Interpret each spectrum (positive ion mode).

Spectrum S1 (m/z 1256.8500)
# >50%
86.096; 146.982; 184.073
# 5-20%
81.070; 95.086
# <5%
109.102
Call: By mass alone: 95.086 C7H11+, 86.096 C5H12N+, 81.070 C6H9+. Retention 6.3 min.

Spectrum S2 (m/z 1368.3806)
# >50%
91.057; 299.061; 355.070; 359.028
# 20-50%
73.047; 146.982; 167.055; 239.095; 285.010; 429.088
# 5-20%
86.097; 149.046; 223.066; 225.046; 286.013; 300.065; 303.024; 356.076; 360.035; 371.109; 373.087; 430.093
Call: Reads as siloxane background ion. (p = 0.95). Retention 6.7 min.

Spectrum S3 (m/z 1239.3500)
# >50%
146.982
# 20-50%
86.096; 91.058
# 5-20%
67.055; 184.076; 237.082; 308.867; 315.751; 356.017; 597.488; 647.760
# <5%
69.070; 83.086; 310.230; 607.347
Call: By mass alone: 86.096 C5H12N+, 67.055 C5H7+. Retention 6.9 min.

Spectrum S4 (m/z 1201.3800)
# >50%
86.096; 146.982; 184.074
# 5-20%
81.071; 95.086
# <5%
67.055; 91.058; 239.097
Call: By mass alone: 95.086 C7H11+, 86.096 C5H12N+, 81.071 C6H9+. Retention 7.6 min.

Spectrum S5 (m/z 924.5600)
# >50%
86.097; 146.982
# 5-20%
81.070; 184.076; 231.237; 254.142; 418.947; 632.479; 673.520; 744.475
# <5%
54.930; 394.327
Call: By mass alone: 86.097 C5H12N+, 81.070 C6H9+. Retention 7.6 min.

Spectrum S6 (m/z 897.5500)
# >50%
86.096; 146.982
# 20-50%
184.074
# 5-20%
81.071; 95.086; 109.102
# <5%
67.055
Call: By mass alone: 109.102 C8H13+, 95.086 C7H11+, 86.096 C5H12N+, 81.071 C6H9+. Retention 7.6 min.

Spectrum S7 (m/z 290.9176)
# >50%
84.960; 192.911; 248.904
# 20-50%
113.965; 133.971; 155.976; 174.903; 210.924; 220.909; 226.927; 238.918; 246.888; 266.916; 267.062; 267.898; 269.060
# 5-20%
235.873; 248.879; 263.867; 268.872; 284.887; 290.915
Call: Reads as inorganic or metal-containing ion. (p = 0.80). Retention 7.9 min.

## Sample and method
Source: Homo sapiens
MS platform: Q Exactive
Preparation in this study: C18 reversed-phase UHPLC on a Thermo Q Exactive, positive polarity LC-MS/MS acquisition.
Method: C18 RP-UHPLC, positive mode, Q Exactive
Material: blood plasma
Data set: ONR HumanStudy
MassIVE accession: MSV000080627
